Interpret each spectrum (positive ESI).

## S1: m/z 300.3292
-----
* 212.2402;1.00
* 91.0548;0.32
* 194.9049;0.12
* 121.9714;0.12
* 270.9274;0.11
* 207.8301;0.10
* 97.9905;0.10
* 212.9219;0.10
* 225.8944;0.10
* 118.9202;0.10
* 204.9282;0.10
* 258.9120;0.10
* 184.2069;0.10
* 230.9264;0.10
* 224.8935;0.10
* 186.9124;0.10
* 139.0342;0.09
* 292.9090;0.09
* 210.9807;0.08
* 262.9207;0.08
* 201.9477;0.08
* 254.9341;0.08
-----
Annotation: Best ion formula, uncertain: C19H42NO+. This scan alone may not settle the call. Much of the strong signal is not assigned to this ion. Retention 6.0 min.

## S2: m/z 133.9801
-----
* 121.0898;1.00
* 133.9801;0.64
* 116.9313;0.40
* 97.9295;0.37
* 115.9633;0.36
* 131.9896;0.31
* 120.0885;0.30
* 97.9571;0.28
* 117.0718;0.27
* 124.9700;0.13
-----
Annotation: Likely inorganic or metal-containing ion. This scan alone may not settle the call. Confidence 0.76. Retention 6.1 min.

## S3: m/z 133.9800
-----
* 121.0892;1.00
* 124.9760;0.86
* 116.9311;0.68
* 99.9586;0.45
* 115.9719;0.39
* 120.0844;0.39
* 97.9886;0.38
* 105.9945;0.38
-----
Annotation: Likely inorganic or metal-containing ion. This scan alone may not settle the call. Confidence 0.78. Retention 6.1 min.

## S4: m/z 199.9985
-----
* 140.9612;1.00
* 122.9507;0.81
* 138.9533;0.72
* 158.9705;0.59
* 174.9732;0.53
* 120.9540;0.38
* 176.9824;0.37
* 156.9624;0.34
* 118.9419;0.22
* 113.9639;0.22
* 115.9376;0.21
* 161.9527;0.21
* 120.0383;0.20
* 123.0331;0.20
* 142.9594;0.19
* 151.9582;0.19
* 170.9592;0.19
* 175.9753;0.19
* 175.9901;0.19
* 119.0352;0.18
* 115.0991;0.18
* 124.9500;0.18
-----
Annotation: Likely inorganic or metal-containing ion. Confidence 0.65. Retention 6.2 min.

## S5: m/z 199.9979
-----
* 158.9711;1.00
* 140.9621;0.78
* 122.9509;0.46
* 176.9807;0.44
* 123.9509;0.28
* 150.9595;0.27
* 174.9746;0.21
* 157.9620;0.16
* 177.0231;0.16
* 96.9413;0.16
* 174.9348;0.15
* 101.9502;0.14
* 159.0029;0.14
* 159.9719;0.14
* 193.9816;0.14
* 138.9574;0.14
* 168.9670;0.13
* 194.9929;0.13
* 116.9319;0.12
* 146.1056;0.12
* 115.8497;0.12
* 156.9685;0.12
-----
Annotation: Likely inorganic or metal-containing ion. Confidence 0.80. Retention 6.3 min.

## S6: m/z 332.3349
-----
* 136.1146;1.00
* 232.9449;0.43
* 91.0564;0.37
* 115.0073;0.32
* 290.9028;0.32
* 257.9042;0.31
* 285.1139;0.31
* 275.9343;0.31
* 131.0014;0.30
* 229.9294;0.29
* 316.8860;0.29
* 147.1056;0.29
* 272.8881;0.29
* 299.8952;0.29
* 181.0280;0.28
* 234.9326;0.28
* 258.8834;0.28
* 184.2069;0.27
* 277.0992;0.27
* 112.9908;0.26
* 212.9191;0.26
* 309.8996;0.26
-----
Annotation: Best ion formula, uncertain: C23H42N+. This scan alone may not settle the call. Much of the strong signal is not assigned to this ion. Retention 6.3 min.

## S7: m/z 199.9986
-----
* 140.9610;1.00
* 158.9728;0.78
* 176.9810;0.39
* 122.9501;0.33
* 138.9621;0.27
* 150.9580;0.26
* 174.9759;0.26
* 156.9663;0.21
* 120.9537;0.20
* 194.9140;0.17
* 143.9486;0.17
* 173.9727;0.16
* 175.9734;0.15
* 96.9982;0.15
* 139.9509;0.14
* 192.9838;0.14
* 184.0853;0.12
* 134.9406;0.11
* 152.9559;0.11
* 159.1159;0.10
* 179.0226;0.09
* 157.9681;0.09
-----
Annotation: Likely inorganic or metal-containing ion. Confidence 0.80. Retention 6.4 min.

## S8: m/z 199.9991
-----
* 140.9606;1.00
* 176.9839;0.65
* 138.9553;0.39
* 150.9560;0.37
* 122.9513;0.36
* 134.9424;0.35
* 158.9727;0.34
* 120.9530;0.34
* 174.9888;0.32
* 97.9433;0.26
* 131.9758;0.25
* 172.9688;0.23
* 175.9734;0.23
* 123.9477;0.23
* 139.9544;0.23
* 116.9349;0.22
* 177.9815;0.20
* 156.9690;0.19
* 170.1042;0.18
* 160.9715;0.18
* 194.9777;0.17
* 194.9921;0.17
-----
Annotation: Likely inorganic or metal-containing ion. Confidence 0.65. Retention 6.5 min.

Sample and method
Species: Homo sapiens
MS platform: maXis
Preparation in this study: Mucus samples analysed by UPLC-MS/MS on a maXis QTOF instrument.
Study design: Mucus samples from cystic fibrosis patients (paired lung and sinus), non-CF sinusitis patients and healthy controls were profiled by LC-MS/MS. The design allows comparing sample site (lung vs sinus) within patients.
Sample: material: sinus mucus
Data set: CF sinusitis samples
MassIVE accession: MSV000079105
